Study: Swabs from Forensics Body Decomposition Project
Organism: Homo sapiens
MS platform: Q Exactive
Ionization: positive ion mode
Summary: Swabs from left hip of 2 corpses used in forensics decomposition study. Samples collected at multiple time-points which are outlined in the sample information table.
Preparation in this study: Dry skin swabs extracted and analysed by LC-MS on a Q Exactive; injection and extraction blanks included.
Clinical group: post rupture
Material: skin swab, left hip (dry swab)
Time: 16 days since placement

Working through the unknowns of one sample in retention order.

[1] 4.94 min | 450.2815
LARGE [above 50% of base peak]: 432.2715 [C23H39NNaO5+ (H2O lost)] / 450.2819 [precursor]
MEDIUM [10-50%]: 98.9846 / 152.0317 [C5H7NNaO3+] / 170.0423 [C5H9NNaO4+] / 311.2576 / 433.2747
SMALL [below 10%]: 81.0704 [C6H9+] / 83.0860 [C6H11+] / 93.0703 [C7H9+] / 95.0860 [C7H11+] / 97.1016 / 105.0701 / 107.0858 [C8H11+] / 109.1014 [C8H13+] / 121.1014 / 391.2081 [C20H32NaO6+ (C3H9N lost)] / 434.2761
Result: Best ion formula, uncertain: C23H41NNaO6+. This ion alone may not settle the call.

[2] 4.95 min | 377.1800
LARGE [above 50% of base peak]: 81.0704 [C6H9+] / 99.0808 [C6H11O+] / 100.0760 / 107.0857 [C8H11+] / 185.1171 [C10H17O3+] / 243.0868 [C11H15O6+]
MEDIUM [10-50%]: 79.0548 [C6H7+] / 83.0860 [C6H11+] / 85.0653 [C5H9O+] / 93.0702 [C7H9+] / 95.0859 [C7H11+] / 97.1015 [C7H13+] / 109.1014 [C8H13+] / 125.0961 [C8H13O+] / 189.0763 [C8H13O5+] / 189.1119 [C9H17O4+] / 245.1376 [C12H21O5+] / 359.1705 [C17H27O8+ (H2O lost)]
Result: Best ion formula, uncertain: C17H29O9+.

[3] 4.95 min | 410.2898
LARGE [above 50% of base peak]: 130.0499 [C5H8NO3+] / 148.0602 [C5H10NO4+]
MEDIUM [10-50%]: 81.0704 [C6H9+] / 84.0449 [C4H6NO+] / 95.0859 [C7H11+] / 102.0553 [C4H8NO2+]
SMALL [below 10%]: 93.0703 [C7H9+] / 107.0858 [C8H11+] / 109.1014 [C8H13+] / 121.1013 [C9H13+] / 123.1169 [C9H15+] / 131.0534 / 133.1011 / 149.0639 / 149.1323 / 245.2259 [C18H29+] / 263.2365 [C18H31O+] / 410.2907 [precursor]
Result: Ion C23H40NO5+, likely [M+H]+ of C23H39NO5; structure open.

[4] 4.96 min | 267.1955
LARGE [above 50% of base peak]: 98.9845
MEDIUM [10-50%]: 81.0704 [C6H9+] / 93.0703 [C7H9+] / 95.0859 [C7H11+] / 107.0857 [C8H11+] / 109.1013 [C8H13+] / 123.0805 [C8H11O+] / 137.0959 [C9H13O+] / 249.1844 [C16H25O2+ (H2O lost)] / 267.1950 [precursor]
SMALL [below 10%]: 79.0547 [C6H7+] / 83.0860 [C6H11+] / 97.1015 [C7H13+] / 119.0856 [C9H11+] / 121.1012 [C9H13+] / 125.0960 [C8H13O+] / 133.1011 [C10H13+] / 221.1896 [C15H25O+ (CH2O2 lost)]
Result: The ion is C16H27O3+.

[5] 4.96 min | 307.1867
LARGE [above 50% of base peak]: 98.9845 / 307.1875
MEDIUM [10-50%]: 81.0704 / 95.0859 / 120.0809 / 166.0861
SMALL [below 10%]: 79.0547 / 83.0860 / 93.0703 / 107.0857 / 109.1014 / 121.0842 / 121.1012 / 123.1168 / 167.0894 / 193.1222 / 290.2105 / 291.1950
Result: Small ions: 123.1168 C9H15+, 121.1012 C9H13+, 109.1014 C8H13+, 107.0857 C8H11+, 95.0859 C7H11+, 93.0703 C7H9+, 83.0860 C6H11+, 81.0704 C6H9+, 79.0547 C6H7+.

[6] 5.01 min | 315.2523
LARGE [above 50% of base peak]: 81.0704 [C6H9+] / 95.0858 [C7H11+] / 109.1013 [C8H13+] / 127.1117 [C8H15O+] / 279.2312 [C18H31O2+ (2 H2O lost)]
MEDIUM [10-50%]: 83.0860 [C6H11+] / 93.0702 [C7H9+] / 97.1015 [C7H13+] / 107.0857 [C8H11+] / 113.0962 [C7H13O+] / 121.1012 [C9H13+] / 123.1168 [C9H15+] / 125.0960 [C8H13O+] / 135.1166 [C10H15+] / 141.1271 [C9H17O+] / 149.0595 / 261.2207 [C18H29O+ (3 H2O lost)] / 280.2346
Result: A weak lead: FA 18:1;O2, C18H34O4, [M+H]+.

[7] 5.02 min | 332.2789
LARGE [above 50% of base peak]: 81.0704 [C6H9+] / 95.0859 [C7H11+] / 109.1014 [C8H13+] / 121.1012 [C9H13+] / 123.1168 [C9H15+] / 127.1117 [C8H15O+] / 279.2313 [C18H31O2+ (2 H2O + NH3 lost)]
MEDIUM [10-50%]: 83.0860 [C6H11+] / 93.0702 [C7H9+] / 107.0857 [C8H11+] / 135.1167 [C10H15+] / 139.1115 [C9H15O+] / 141.1271 [C9H17O+] / 159.1376 [C9H19O2+] / 167.1428 [C11H19O+] / 169.1220 [C10H17O2+] / 173.1171 [C9H17O3+] / 280.2346
Result: Ion C18H38NO4+, likely [M+NH4]+ of C18H34O4; structure open.

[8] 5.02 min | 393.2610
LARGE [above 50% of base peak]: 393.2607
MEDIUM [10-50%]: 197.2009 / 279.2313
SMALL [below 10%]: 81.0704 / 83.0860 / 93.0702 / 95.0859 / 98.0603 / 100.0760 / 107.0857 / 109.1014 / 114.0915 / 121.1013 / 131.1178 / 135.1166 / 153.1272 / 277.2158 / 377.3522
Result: Small ions: 135.1166 C10H15+, 121.1013 C9H13+, 109.1014 C8H13+, 107.0857 C8H11+, 100.0760 C5H10NO+, 98.0603 C5H8NO+, 95.0859 C7H11+, 93.0702 C7H9+, 83.0860 C6H11+, 81.0704 C6H9+.

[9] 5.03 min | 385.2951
LARGE [above 50% of base peak]: 81.0704 [C6H9+] / 95.0859 [C7H11+] / 109.1014 [C8H13+]
MEDIUM [10-50%]: 83.0860 [C6H11+] / 87.0445 [C4H7O2+] / 93.0703 [C7H9+] / 97.1015 [C7H13+] / 107.0858 [C8H11+] / 119.0856 [C9H11+] / 121.1012 [C9H13+] / 123.1169 [C9H15+] / 133.1011 [C10H13+] / 135.1167 [C10H15+] / 147.1166 [C11H15+] / 149.1323 [C11H17+] / 161.1322 [C12H17+] / 245.2260 / 263.2364 [C18H31O+]
Result: Ion C22H41O5+, likely [M+H]+ of C22H40O5; structure open.

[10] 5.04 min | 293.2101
LARGE [above 50% of base peak]: 293.2099 [precursor]
MEDIUM [10-50%]: 81.0704 [C6H9+] / 83.0860 [C6H11+] / 93.0703 [C7H9+] / 95.0495 [C6H7O+] / 95.0859 [C7H11+] / 99.0807 [C6H11O+] / 107.0857 [C8H11+] / 109.1014 [C8H13+] / 119.0856 [C9H11+] / 121.1012 [C9H13+] / 135.1167 [C10H15+] / 151.1116 [C10H15O+] / 163.1115 [C11H15O+] / 165.1272 [C11H17O+] / 223.1325 [C13H19O3+ (C5H10 lost)] / 275.1996 [C18H27O2+ (H2O lost)] / 277.2158
Result: The ion is C18H29O3+. Likely class: Fatty Acyls.

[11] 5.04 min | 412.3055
LARGE [above 50% of base peak]: 130.0498 [C5H8NO3+] / 148.0602 [C5H10NO4+]
MEDIUM [10-50%]: 84.0449 [C4H6NO+] / 102.0552 [C4H8NO2+]
SMALL [below 10%]: 81.0704 [C6H9+] / 83.0860 [C6H11+] / 93.0703 / 95.0859 [C7H11+] / 97.1015 / 109.1013 [C8H13+] / 119.0856 / 121.1012 [C9H13+] / 131.0532 / 132.1017 [C6H14NO2+] / 135.1168 [C10H15+] / 149.0639 / 175.1478 [C13H19+] / 296.2215
Result: A weak lead: FA 18:1 amide of glutamic acid, C23H41NO5, [M+H]+.

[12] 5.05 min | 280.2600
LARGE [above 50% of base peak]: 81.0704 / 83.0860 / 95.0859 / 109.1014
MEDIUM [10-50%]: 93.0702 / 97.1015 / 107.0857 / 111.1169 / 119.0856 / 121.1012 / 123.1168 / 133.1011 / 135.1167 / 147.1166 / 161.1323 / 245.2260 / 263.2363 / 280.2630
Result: Not annotated.

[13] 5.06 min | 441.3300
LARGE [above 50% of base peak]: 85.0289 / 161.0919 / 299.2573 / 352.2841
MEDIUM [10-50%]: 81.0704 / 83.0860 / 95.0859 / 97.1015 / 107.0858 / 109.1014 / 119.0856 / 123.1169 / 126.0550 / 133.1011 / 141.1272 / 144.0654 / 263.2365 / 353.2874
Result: Candidate ion formulas, none certain: C24H45N2O5+ 0.84. If right, neutral C24H44N2O5, [M+H]+. Under C24H45N2O5+: fragments: 352.2841 C21H38NO3+, 299.2573 C18H35O3+, 263.2365 C18H31O+, 161.0919 C6H13N2O3+, 144.0654 C6H10NO3+, 141.1272 C9H17O+, 133.1011 C10H13+, 126.0550 C6H8NO2+, 123.1169 C9H15+, 119.0856 C9H11+, 109.1014 C8H13+, 107.0858 C8H11+, 97.1015 C7H13+, 95.0859 C7H11+, 85.0289 C4H5O2+, 83.0860 C6H11+, 81.0704 C6H9+.

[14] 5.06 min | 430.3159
LARGE [above 50% of base peak]: 130.0498 [C5H8NO3+] / 148.0602 [C5H10NO4+]
MEDIUM [10-50%]: 84.0449 [C4H6NO+] / 102.0552 [C4H8NO2+] / 412.3053 [C23H42NO5+ (H2O lost)]
SMALL [below 10%]: 81.0704 / 83.0860 / 95.0859 [C7H11+] / 97.1015 / 109.1013 / 121.1012 / 131.0533 / 135.1167 / 149.0639 / 175.1479 / 265.2519 / 413.3087
Result: [M+H]+ of C23H43NO6; a weak lead is 2-(12-hydroxyoctadecanoylamino)pentanedioic acid, CCCCCCC(O)CCCCCCCCCCC(=O)NC(CCC(=O)O)C(=O)O or something close to it.
Chance of each structure for C23H43NO6 [M+H]+: 2-(12-hydroxyoctadecanoylamino)pentanedioic acid, CCCCCCC(O)CCCCCCCCCCC(=O)NC(CCC(=O)O)C(=O)O (33%); 3-hydroxyoctadecanoyl glutamic acid, CCCCCCCCCCCCCCCC(O)CC(=O)NC(CCC(=O)O)C(=O)O (in silico) (6%); none of these (61%)

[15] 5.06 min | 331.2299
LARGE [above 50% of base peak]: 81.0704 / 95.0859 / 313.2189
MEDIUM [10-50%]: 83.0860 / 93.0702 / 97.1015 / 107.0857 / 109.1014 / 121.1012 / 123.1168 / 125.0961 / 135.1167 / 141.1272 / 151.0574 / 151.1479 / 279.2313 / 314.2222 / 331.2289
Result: Candidate ion formulas, none certain: C18H35O3S+ 0.64. Under C18H35O3S+: fragments: 313.2189 C18H33O2S+, 279.2313 C18H31O2+, 151.1479 C11H19+, 151.0574 C9H11S+, 141.1272 C9H17O+, 135.1167 C10H15+, 125.0961 C8H13O+, 123.1168 C9H15+, 121.1012 C9H13+, 109.1014 C8H13+, 107.0857 C8H11+, 97.1015 C7H13+, 95.0859 C7H11+, 93.0702 C7H9+, 83.0860 C6H11+, 81.0704 C6H9+.

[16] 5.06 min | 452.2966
LARGE [above 50% of base peak]: 452.2972 [precursor]
MEDIUM [10-50%]: 98.9845 / 199.1689 [C12H23O2+]
SMALL [below 10%]: 81.0704 [C6H9+] / 83.0860 [C6H11+] / 89.0600 / 93.0703 [C7H9+] / 95.0859 [C7H11+] / 97.1015 [C7H13+] / 105.0701 [C8H9+] / 107.0857 [C8H11+] / 109.1014 [C8H13+] / 121.1013 [C9H13+] / 152.0316 [C5H7NNaO3+] / 170.0421 [C5H9NNaO4+] / 210.1849 [C13H24NO+] / 313.2731 [C19H37O3+] / 434.2845
Result: [M+Na]+ of C23H43NO6; a weak lead is 2-(12-hydroxyoctadecanoylamino)pentanedioic acid, CCCCCCC(O)CCCCCCCCCCC(=O)NC(CCC(=O)O)C(=O)O or something close to it. This ion alone may not settle the call.

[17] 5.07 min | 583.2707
LARGE [above 50% of base peak]: 201.1635 [C15H21+] / 523.2504 [C25H40NaO10+ (C2H4O2 lost)] / 583.2714 [precursor]
MEDIUM [10-50%]: 81.0704 [C6H9+] / 89.0601 [C4H9O2+] / 91.0546 [C7H7+] / 93.0703 [C7H9+] / 95.0859 [C7H11+] / 107.0857 [C8H11+] / 117.0700 [C9H9+] / 119.0856 [C9H11+] / 131.0855 [C10H11+] / 145.1010 [C11H13+] / 159.1166 [C12H15+] / 202.1668 / 403.2078 [C21H32NaO6+] / 463.2290 [C23H36NaO8+] / 524.2536
Result: Best ion formula, uncertain: C27H44NaO12+.

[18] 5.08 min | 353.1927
LARGE [above 50% of base peak]: 95.0859 [C7H11+] / 293.1718 [C15H26NaO4+ (C2H4O2 lost)] / 353.1926 [precursor]
MEDIUM [10-50%]: 79.0547 [C6H7+] / 81.0704 [C6H9+] / 93.0702 [C7H9+] / 107.0857 [C8H11+] / 109.1013 [C8H13+] / 121.1012 [C9H13+] / 133.1011 [C10H13+] / 135.1167 [C10H15+] / 149.1323 [C11H17+] / 151.1479 [C11H19+] / 163.1478 [C12H19+] / 243.2102 / 261.2208 / 294.1753
SMALL [below 10%]: 119.0856 [C9H11+]
Result: Best ion formula, uncertain: C17H30NaO6+.

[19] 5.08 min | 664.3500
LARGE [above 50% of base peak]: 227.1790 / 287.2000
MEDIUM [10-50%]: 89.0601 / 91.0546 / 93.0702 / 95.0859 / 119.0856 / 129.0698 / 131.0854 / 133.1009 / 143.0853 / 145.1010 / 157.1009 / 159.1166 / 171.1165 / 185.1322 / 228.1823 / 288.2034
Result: Small ions: 171.1165 C13H15+, 159.1166 C12H15+, 157.1009 C12H13+, 145.1010 C11H13+, 143.0853 C11H11+, 133.1009 C10H13+, 131.0854 C10H11+, 129.0698 C10H9+, 119.0856 C9H11+, 95.0859 C7H11+, 93.0702 C7H9+, 91.0546 C7H7+, 89.0601 C4H9O2+.

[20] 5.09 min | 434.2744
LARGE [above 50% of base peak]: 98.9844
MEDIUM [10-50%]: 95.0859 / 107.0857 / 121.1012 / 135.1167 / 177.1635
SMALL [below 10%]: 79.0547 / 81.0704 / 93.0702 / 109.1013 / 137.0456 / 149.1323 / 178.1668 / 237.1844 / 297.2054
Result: Ion C21H40NO8+, likely [M+NH4]+ of C21H36O8; structure open. Some main peaks are unassigned, so the spectrum may be mixed.

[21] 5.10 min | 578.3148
LARGE [above 50% of base peak]: 201.1635 [C15H21+]
MEDIUM [10-50%]: 89.0601 [C4H9O2+] / 95.0859 [C7H11+] / 107.0857 [C8H11+] / 117.0699 [C9H9+] / 131.0854 [C10H11+] / 145.1010 [C11H13+] / 159.1166 [C12H15+] / 202.1667
SMALL [below 10%]: 81.0703 [C6H9+] / 91.0546 [C7H7+] / 93.0702 [C7H9+] / 105.0701 [C8H9+] / 119.0856 [C9H11+] / 133.0857 [C6H13O3+] / 133.1010 [C10H13+] / 173.1322 [C13H17+] / 261.1844 [C17H25O2+]
Result: Best ion formula, uncertain: C27H48NO12+.

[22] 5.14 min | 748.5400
LARGE [above 50% of base peak]: 89.0601 [C4H9O2+] / 133.0858 [C6H13O3+]
MEDIUM [10-50%]: 85.1016 [C6H13+] / 87.0445 [C4H7O2+] / 177.1119 [C8H17O4+] / 253.1946 [C19H25+]
SMALL [below 10%]: 90.0634 / 93.0703 / 95.0858 [C7H11+] / 98.9844 / 117.0911 [C6H13O2+] / 131.0703 [C6H11O3+] / 134.0892 / 141.1636 / 197.1321 / 221.1378 [C10H21O5+] / 311.2361 / 313.2155 [C21H29O2+]
Result: Ion C36H78NO14+, likely [M+NH4]+ of C36H74O14; structure open.
Chance of each structure for C36H74O14 [M+NH4]+: CCCCCCCCCCOCCOCCOCCOCCOCCOCCOCCOCCOCCOCCOCCOCCOCCO (44%); none of these (56%)

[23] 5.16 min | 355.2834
LARGE [above 50% of base peak]: 81.0704 [C6H9+] / 95.0859 [C7H11+] / 109.1014 [C8H13+] / 121.1012 [C9H13+] / 245.2259 [C18H29+]
MEDIUM [10-50%]: 79.0547 [C6H7+] / 83.0860 [C6H11+] / 93.0702 [C7H9+] / 97.1015 [C7H13+] / 107.0857 [C8H11+] / 123.1168 [C9H15+] / 133.1011 [C10H13+] / 135.1167 [C10H15+] / 149.1323 [C11H17+] / 161.1322 [C12H17+] / 177.1635 [C13H21+] / 263.2364 [C18H31O+ (C3H8O3 lost)] / 337.2728 [C21H37O3+ (H2O lost)]
Result: Ion C21H39O4+, likely [M+H]+ of C21H38O4; structure open.

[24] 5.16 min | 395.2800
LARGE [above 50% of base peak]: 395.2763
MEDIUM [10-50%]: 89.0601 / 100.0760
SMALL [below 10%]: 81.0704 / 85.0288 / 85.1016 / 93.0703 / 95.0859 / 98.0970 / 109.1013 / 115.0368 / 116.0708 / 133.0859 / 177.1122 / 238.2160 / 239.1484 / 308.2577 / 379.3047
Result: Small ions: 116.0708 C5H10NO2+, 109.1013 C8H13+, 100.0760 C5H10NO+, 98.0970 C6H12N+, 95.0859 C7H11+, 93.0703 C7H9+, 89.0601 C4H9O2+, 85.1016 C6H13+, 85.0288 C4H5O2+, 81.0704 C6H9+.

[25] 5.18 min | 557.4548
LARGE [above 50% of base peak]: 557.4553 [precursor]
MEDIUM [10-50%]: 81.0703 [C6H9+] / 89.0601 / 93.0702 [C7H9+] / 95.0858 [C7H11+] / 105.0701 [C8H9+] / 109.1013 [C8H13+] / 119.0856 [C9H11+] / 121.0648 [C8H9O+] / 133.0874 / 161.1322 [C12H17+]
SMALL [below 10%]: 83.0860 [C6H11+] / 107.0857 [C8H11+] / 121.1011 [C9H13+] / 133.1026 / 145.1009 [C11H13+] / 147.1166 [C11H15+] / 175.1478 [C13H19+]
Result: Best ion formula, uncertain: C36H61O4+.
